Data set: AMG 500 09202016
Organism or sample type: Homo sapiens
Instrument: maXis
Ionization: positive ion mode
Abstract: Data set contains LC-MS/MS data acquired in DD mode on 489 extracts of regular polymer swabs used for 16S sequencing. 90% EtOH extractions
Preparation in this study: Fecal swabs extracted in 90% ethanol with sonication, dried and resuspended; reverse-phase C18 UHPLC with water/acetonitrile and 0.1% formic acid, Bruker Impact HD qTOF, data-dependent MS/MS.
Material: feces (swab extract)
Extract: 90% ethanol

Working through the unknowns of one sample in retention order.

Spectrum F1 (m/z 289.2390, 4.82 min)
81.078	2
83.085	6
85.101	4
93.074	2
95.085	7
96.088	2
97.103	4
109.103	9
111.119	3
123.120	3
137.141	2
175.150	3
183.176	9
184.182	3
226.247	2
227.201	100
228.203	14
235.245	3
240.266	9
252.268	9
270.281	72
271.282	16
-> Tentative composition C16H33O4+. This scan alone may not settle the call.

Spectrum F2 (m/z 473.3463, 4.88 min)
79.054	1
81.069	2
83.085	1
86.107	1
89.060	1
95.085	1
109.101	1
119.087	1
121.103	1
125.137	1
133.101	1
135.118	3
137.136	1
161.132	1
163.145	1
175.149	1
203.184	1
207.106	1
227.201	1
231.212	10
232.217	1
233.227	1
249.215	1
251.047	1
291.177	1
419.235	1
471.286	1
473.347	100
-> Ion C24H50NaO7+, likely [M+Na]+ of C24H50O7; structure open. This scan alone may not settle the call. Estimated probability 0.77.
Assigned peaks: 79.054 = C6H7+; 81.069 = C6H9+; 83.085 = C6H11+; 109.101 = C8H13+; 121.103 = C9H13+; 133.101 = C10H13+; 135.118 = C10H15+; 161.132 = C12H17+; 175.149 = C13H19+; 227.201 = C14H27O2+; 231.212 = C17H27+; 233.227 = C17H29+; 473.347 = C24H50NaO7+ (precursor)
Structure candidates for C24H50O7 [M+Na]+, most likely first: 0.33 Hexaethylene glycol monododecyl ether, CCCCCCCCCCCCOCCOCCOCCOCCOCCOCCO; 0.67 none of these

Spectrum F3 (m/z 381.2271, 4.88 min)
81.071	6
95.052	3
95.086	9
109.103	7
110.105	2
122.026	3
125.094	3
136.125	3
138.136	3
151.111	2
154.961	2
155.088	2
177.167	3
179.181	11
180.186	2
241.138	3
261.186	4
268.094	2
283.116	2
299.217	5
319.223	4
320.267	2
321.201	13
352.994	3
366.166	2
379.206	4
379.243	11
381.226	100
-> Small ions: 95.086 C7H11+, 81.071 C6H9+.

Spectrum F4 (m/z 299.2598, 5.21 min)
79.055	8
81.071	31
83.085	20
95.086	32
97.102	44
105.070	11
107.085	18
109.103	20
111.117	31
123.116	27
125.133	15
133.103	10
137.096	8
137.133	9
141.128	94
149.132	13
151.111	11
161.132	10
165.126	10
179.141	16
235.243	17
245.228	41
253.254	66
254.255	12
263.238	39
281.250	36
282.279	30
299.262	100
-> Ion formula C18H35O3+; adduct and structure open. This scan alone may not settle the call. Estimated probability 0.96.
Assigned peaks: 79.055 = C6H7+; 81.071 = C6H9+; 83.085 = C6H11+; 95.086 = C7H11+; 97.102 = C7H13+; 105.070 = C8H9+ (C10H26O3 lost); 107.085 = C8H11+ (C10H24O3 lost); 109.103 = C8H13+ (C10H22O3 lost); 111.117 = C8H15+ (C10H20O3 lost); 123.116 = C9H15+ (C9H20O3 lost); 125.133 = C9H17+ (C9H18O3 lost); 137.096 = C9H13O+ (C9H22O2 lost); 137.133 = C10H17+ (C8H18O3 lost); 141.128 = C9H17O+ (C9H18O2 lost); 149.132 = C11H17+ (C7H18O3 lost); 151.111 = C10H15O+ (C8H20O2 lost); 161.132 = C12H17+ (C6H18O3 lost); 235.243 = C17H31+ (CH2O2 + H2O lost); 245.228 = C18H29+ (3 H2O lost); 253.254 = C17H33O+ (CH2O2 lost); 263.238 = C18H31O+ (2 H2O lost); 281.250 = C18H33O2+ (H2O lost); 299.262 = C18H35O3+ (precursor)

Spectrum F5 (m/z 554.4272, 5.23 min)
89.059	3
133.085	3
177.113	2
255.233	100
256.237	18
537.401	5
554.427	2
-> Likely CCCCCCCCCCCCCC(=O)OCCOCCOCCOCCOCCOCCOCCO or a close isomer (C28H56O9, [M+NH4]+). Class: Fatty Acyls. Estimated probability 0.74.
Assigned peaks: 255.233 = C16H31O2+; 537.401 = C28H57O9+ (NH3 lost); 554.427 = C28H60NO9+ (precursor)
Structure candidates for C28H56O9 [M+NH4]+, most likely first: 0.74 CCCCCCCCCCCCCC(=O)OCCOCCOCCOCCOCCOCCOCCO; 0.26 none of these

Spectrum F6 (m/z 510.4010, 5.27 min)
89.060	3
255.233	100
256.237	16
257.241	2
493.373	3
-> Tentatively CCCCCCCCCCCCCC(=O)OCCOCCOCCOCCOCCOCCO or a related isomer (C26H52O8, [M+NH4]+). Estimated probability 0.60.
Assigned peaks: 255.233 = C16H31O2+
Structure candidates for C26H52O8 [M+NH4]+, most likely first: 0.60 CCCCCCCCCCCCCC(=O)OCCOCCOCCOCCOCCOCCO; 0.40 none of these

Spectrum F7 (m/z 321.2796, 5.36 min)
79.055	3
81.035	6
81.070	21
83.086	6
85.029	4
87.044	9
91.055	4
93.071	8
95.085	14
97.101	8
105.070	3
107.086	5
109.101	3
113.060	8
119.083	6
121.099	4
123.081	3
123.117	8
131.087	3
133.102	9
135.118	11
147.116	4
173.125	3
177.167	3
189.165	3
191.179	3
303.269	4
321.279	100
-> Tentatively the lipid FA 21:3 (C21H36O2, [M+H]+). Estimated probability 0.55.
Assigned peaks: 79.055 = C6H7+; 81.035 = C5H5O+; 81.070 = C6H9+; 83.086 = C6H11+; 85.029 = C4H5O2+; 87.044 = C4H7O2+; 91.055 = C7H7+; 93.071 = C7H9+; 95.085 = C7H11+; 97.101 = C7H13+; 105.070 = C8H9+; 107.086 = C8H11+; 109.101 = C8H13+; 113.060 = C6H9O2+; 123.081 = C8H11O+ (C13H26O lost); 123.117 = C9H15+ (C12H22O2 lost); 131.087 = C10H11+ (C11H26O2 lost); 133.102 = C10H13+ (C11H24O2 lost); 135.118 = C10H15+ (C11H22O2 lost); 189.165 = C14H21+ (C7H16O2 lost); 191.179 = C14H23+ (C7H14O2 lost); 303.269 = C21H35O+ (H2O lost); 321.279 = C21H37O2+ (precursor)

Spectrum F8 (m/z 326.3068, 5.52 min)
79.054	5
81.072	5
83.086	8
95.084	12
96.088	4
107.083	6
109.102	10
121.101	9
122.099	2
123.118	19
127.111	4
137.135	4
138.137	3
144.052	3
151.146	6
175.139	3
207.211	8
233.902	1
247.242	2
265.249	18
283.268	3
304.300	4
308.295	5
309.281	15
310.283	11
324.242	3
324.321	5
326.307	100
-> Ion C20H40NO2+, likely [M+H]+ of C20H39NO2; structure open. Estimated probability 0.79.
Assigned peaks: 79.054 = C6H7+; 83.086 = C6H11+; 95.084 = C7H11+; 109.102 = C8H13+; 121.101 = C9H13+; 123.118 = C9H15+; 207.211 = C15H27+ (C5H13NO2 lost); 247.242 = C18H31+ (C2H9NO2 lost); 308.295 = C20H38NO+ (H2O lost); 309.281 = C20H37O2+ (NH3 lost); 326.307 = C20H40NO2+ (precursor)

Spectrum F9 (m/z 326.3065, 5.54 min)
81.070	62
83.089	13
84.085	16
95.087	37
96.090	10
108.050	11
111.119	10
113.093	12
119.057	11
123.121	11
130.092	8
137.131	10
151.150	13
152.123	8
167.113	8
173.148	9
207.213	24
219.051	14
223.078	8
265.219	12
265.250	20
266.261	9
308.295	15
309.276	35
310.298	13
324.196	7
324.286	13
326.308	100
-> Ion C20H40NO2+, likely [M+H]+ of C20H39NO2; structure open.

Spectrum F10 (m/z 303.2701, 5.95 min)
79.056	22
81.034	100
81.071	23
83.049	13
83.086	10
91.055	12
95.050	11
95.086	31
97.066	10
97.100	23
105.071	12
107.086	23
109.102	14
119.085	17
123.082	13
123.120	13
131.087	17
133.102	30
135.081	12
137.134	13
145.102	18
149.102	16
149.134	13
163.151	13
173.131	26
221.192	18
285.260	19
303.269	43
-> Ion formula C21H35O+; adduct and structure open. This scan alone may not settle the call. Estimated probability 0.93.
Assigned peaks: 79.056 = C6H7+; 81.034 = C5H5O+; 81.071 = C6H9+; 83.049 = C5H7O+; 83.086 = C6H11+; 91.055 = C7H7+; 95.050 = C6H7O+; 95.086 = C7H11+; 97.066 = C6H9O+; 97.100 = C7H13+; 105.071 = C8H9+ (C13H26O lost); 107.086 = C8H11+ (C13H24O lost); 109.102 = C8H13+ (C13H22O lost); 119.085 = C9H11+ (C12H24O lost); 123.082 = C8H11O+ (C13H24 lost); 131.087 = C10H11+ (C11H24O lost); 133.102 = C10H13+ (C11H22O lost); 135.081 = C9H11O+ (C12H24 lost); 137.134 = C10H17+ (C11H18O lost); 145.102 = C11H13+ (C10H22O lost); 149.134 = C11H17+ (C10H18O lost); 221.192 = C15H25O+ (C6H10 lost); 285.260 = C21H33+ (H2O lost); 303.269 = C21H35O+ (precursor)

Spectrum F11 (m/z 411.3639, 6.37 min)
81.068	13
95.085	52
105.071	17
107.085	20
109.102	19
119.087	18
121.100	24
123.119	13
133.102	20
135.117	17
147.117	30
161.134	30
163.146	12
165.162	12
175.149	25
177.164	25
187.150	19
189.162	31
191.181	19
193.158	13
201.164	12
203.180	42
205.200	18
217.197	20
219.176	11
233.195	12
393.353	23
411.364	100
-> Ion C29H47O+, likely [M+H]+ of C29H46O; structure open. Estimated probability 0.84.
Assigned peaks: 95.085 = C7H11+; 105.071 = C8H9+; 107.085 = C8H11+; 109.102 = C8H13+; 133.102 = C10H13+; 135.117 = C10H15+; 147.117 = C11H15+; 161.134 = C12H17+; 175.149 = C13H19+; 177.164 = C13H21+; 191.181 = C14H23+; 193.158 = C13H21O+; 201.164 = C15H21+; 203.180 = C15H23+; 217.197 = C16H25+ (C13H22O lost); 219.176 = C15H23O+ (C14H24 lost); 393.353 = C29H45+ (H2O lost); 411.364 = C29H47O+ (precursor)
Structure candidates for C29H46O [M+H]+, most likely first: 0.29 CC1(C)CCC2CCC3(C)C(=CCC4C5(C)CCC(=O)C(C)(C)C5CCC43C)C2C1; 0.03 CC1CCC2(C)CCC3(C)C(=CCC4C5(C)CCC(=O)C(C)C5CCC43C)C2C1C; 0.68 none of these

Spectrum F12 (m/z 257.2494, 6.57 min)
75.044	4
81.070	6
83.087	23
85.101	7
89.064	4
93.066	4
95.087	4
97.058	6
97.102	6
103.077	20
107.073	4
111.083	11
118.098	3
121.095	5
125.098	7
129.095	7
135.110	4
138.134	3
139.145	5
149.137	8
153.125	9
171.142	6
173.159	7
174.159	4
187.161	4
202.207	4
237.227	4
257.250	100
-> Tentative composition C16H33O2+.

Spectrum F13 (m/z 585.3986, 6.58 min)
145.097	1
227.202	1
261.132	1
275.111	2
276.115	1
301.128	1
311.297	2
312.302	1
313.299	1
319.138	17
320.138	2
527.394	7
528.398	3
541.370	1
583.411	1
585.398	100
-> Likely CCCCCCCCCCCCCCCCCC(=O)OCCOCCOCCOCCOCCOCC(=O)O or a close isomer (C30H58O9, [M+Na]+). Estimated probability 0.71.
Assigned peaks: 275.111 = C10H20NaO7+; 311.297 = C20H39O2+; 585.398 = C30H58NaO9+ (precursor)
Structure candidates for C30H58O9 [M+Na]+, most likely first: 0.71 CCCCCCCCCCCCCCCCCC(=O)OCCOCCOCCOCCOCCOCC(=O)O; 0.29 none of these

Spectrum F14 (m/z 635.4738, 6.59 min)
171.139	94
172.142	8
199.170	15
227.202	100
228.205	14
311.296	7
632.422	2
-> Tentatively CCCCCCCCCCCC(=O)OCCOCCOCCOCCOCCOCCOCCOC(=O)CCCCCCC or a related isomer (C34H66O10, [M+H]+). Estimated probability 0.69.
Assigned peaks: 171.139 = C10H19O2+; 199.170 = C12H23O2+; 227.202 = C14H27O2+; 311.296 = C20H39O2+
Structure candidates for C34H66O10 [M+H]+, most likely first: 0.69 CCCCCCCCCCCC(=O)OCCOCCOCCOCCOCCOCCOCCOC(=O)CCCCCCC; 0.31 none of these

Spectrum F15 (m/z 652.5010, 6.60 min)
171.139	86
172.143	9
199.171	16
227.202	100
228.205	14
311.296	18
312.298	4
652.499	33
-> Tentatively CCCCCCCCCCCC(=O)OCCOCCOCCOCCOCCOCCOCCOC(=O)CCCCCCC or a related isomer (C34H66O10, [M+NH4]+). Estimated probability 0.68.
Assigned peaks: 171.139 = C10H19O2+; 199.171 = C12H23O2+; 227.202 = C14H27O2+; 311.296 = C20H39O2+; 652.499 = C34H70NO10+ (precursor)
Structure candidates for C34H66O10 [M+NH4]+, most likely first: 0.68 CCCCCCCCCCCC(=O)OCCOCCOCCOCCOCCOCCOCCOC(=O)CCCCCCC; 0.32 none of these

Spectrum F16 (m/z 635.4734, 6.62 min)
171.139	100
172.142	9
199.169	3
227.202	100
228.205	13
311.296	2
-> Tentatively CCCCCCCCCCCC(=O)OCCOCCOCCOCCOCCOCCOCCOC(=O)CCCCCCC or a related isomer (C34H66O10, [M+H]+). Estimated probability 0.69.
Assigned peaks: 171.139 = C10H19O2+; 227.202 = C14H27O2+
Structure candidates for C34H66O10 [M+H]+, most likely first: 0.69 CCCCCCCCCCCC(=O)OCCOCCOCCOCCOCCOCCOCCOC(=O)CCCCCCC; 0.31 none of these

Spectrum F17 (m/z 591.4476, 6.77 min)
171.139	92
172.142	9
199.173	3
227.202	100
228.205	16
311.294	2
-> Likely CCCCCCCCCCCC(=O)OCCOCCOCCOCCOCCOCCOC(=O)CCCCCCC or a close isomer (C32H62O9, [M+H]+). Estimated probability 0.73.
Assigned peaks: 171.139 = C10H19O2+; 227.202 = C14H27O2+
Structure candidates for C32H62O9 [M+H]+, most likely first: 0.73 CCCCCCCCCCCC(=O)OCCOCCOCCOCCOCCOCCOC(=O)CCCCCCC; 0.03 CCCCCCCCCCCC(=O)OCCOCCOCCOCCOCCOCCOC(=O)C(CC)CCCC; 0.24 none of these

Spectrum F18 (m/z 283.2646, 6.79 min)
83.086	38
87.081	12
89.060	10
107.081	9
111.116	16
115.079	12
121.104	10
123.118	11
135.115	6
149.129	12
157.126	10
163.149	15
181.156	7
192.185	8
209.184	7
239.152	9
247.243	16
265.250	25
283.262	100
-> Ion C18H35O2+, likely [M+H]+ of C18H34O2; structure open.

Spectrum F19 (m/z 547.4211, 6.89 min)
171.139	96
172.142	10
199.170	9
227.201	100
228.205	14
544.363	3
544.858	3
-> Tentatively CCCCCCCCCCCC(=O)OCCOCCOCCOCCOCCOC(=O)CCCCCCC or a related isomer (C30H58O8, [M+H]+). Estimated probability 0.70.
Assigned peaks: 171.139 = C10H19O2+; 199.170 = C12H23O2+; 227.201 = C14H27O2+
Structure candidates for C30H58O8 [M+H]+, most likely first: 0.70 CCCCCCCCCCCC(=O)OCCOCCOCCOCCOCCOC(=O)CCCCCCC; 0.08 CCCCCCCCCCCC(=O)OCCOCCOCCOCCOCCOC(=O)C(CC)CCCC; 0.22 none of these
